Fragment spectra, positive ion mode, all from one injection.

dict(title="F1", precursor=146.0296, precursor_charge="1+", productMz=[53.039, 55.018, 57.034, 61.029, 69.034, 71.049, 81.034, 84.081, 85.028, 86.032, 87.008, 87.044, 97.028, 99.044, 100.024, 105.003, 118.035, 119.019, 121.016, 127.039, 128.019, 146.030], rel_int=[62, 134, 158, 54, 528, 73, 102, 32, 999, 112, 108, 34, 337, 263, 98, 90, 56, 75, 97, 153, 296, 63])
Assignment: Mass differences fit H2O to 128.019. Eluted at 0.2 min.

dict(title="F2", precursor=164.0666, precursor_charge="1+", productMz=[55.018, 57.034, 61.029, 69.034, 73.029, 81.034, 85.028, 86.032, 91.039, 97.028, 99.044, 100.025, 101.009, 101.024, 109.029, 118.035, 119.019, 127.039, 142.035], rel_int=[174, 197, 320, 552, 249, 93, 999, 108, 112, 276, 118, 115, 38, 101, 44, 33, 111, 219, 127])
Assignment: By mass alone: 99.044 C5H7O2+, 97.028 C5H5O2+, 91.039 C3H7O3+, 85.028 C4H5O2+, 73.029 C3H5O2+, 69.034 C4H5O+, 61.029 C2H5O2+, 57.034 C3H5O+. Formula candidates: C4H10N3O4+ (53% of fragment height). Eluted at 0.2 min.

dict(title="F3", precursor=132.1016, precursor_charge="1+", productMz=[72.937, 86.096, 90.055, 113.964], rel_int=[64, 999, 546, 35], label=["", "C5H12N+ (loss of CH2O2)", "C3H8NO2+ (loss of C3H6)", ""])
Assignment: [M+H]+ of C6H13NO2; a weak lead is Leucine, CC(C)CC(N)C(=O)O or something close to it. Likely class: Carboxylic acids and derivatives. Eluted at 0.4 min.
Possible structures for C6H13NO2 [M+H]+ (probability): Leucine, CC(C)CC(N)C(=O)O (0.55); Isoleucine, CCC(C)C(N)C(=O)O (0.06); something else (0.39)

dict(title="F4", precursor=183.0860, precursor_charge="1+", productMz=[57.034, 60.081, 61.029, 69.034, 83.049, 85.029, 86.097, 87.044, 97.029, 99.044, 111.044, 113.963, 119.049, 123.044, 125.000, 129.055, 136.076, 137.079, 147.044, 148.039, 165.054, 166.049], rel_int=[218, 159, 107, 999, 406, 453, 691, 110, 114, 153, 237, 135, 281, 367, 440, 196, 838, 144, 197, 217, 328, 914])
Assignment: Mass differences fit 3 H2O to 129.055. By mass alone: 69.034 C4H5O+, 61.029 C2H5O2+, 60.081 C3H10N+, 57.034 C3H5O+. Eluted at 0.4 min.

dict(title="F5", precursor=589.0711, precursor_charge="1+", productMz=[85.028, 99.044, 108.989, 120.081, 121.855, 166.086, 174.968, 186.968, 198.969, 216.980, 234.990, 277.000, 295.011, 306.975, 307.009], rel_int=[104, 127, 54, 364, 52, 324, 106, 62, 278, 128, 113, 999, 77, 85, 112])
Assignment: By mass alone: 120.081 C8H10N+, 99.044 C5H7O2+, 85.028 C4H5O2+. Commonly read as 120.081 (phenylalanine immonium), though other structures fit. Eluted at 0.5 min.

dict(title="F6", precursor=245.1018, precursor_charge="1+", productMz=[57.034, 69.034, 71.049, 81.034, 83.049, 85.028, 99.044, 111.044, 129.055, 181.097, 245.102], rel_int=[46, 574, 111, 43, 126, 98, 999, 70, 202, 260, 82], label=["C3H5O+", "C4H5O+", "C4H7O+", "C5H5O+", "C5H7O+", "C4H5O2+", "C5H7O2+", "C6H7O2+", "C6H9O3+", "", "C11H17O6+ (precursor)"])
Assignment: Ion formula probably C11H17O6+. Eluted at 0.5 min.
Possible structures for C11H16O6 [M+H]+ (probability): C=C(O)CCC(=O)OC1COC2C(O)COC12 (0.18); something else (0.82)

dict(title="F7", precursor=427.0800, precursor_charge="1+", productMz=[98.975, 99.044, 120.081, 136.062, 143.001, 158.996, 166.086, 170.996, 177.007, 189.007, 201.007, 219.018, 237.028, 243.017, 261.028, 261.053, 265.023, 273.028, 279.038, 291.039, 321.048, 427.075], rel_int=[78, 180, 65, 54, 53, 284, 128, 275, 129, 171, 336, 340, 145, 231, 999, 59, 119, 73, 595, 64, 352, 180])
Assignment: Formula candidates: C17H19N2O9S+ (93% of fragment height). If right, neutral C17H18N2O9S, [M+H]+. If C17H19N2O9S+: main product ions: 273.028 C7H13O9S+, 261.053 C9H13N2O5S+, 261.028 C6H13O9S+, 243.017 C6H11O8S+, 219.018 C4H11O8S+, 201.007 C4H9O7S+, 189.007 C3H9O7S+, 170.996 C3H7O6S+, 166.086 C9H12NO2+, 158.996 C2H7O6S+, 143.001 C2H7O5S+, 120.081 C8H10N+, 99.044 C5H7O2+, 98.975 H3O4S+. Eluted at 0.5 min.

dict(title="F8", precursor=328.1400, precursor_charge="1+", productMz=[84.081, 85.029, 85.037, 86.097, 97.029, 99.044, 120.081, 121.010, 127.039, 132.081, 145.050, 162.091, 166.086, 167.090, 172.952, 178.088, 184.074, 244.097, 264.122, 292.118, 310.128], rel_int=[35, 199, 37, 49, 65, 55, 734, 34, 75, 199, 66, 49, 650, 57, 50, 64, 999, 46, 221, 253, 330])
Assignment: Mass differences fit C6H10O5 to 166.086. Formula candidates: C15H22NO7+ (88% of fragment height). If right, neutral C15H21NO7, [M+H]+. If C15H22NO7+: fragments: 310.128 C15H20NO6+, 292.118 C15H18NO5+, 264.122 C14H18NO4+, 244.097 C14H14NO3+, 166.086 C9H12NO2+, 162.091 C10H12NO+, 145.050 C6H9O4+, 132.081 C9H10N+, 127.039 C6H7O3+, 120.081 C8H10N+, 99.044 C5H7O2+, 97.029 C5H5O2+, 86.097 C5H12N+, 85.029 C4H5O2+. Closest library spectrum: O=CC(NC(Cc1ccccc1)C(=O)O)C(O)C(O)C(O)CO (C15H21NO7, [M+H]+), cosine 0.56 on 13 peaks; too weak to name it. Eluted at 0.5 min.

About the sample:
MS platform: Q Exactive
Study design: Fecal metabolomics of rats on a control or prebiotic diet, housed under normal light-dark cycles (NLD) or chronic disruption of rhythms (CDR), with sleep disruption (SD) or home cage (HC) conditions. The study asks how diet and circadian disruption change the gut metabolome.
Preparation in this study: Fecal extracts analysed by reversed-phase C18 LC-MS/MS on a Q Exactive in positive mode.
This injection: run type: medium control
Project: ONR Primary - Rat - fecal
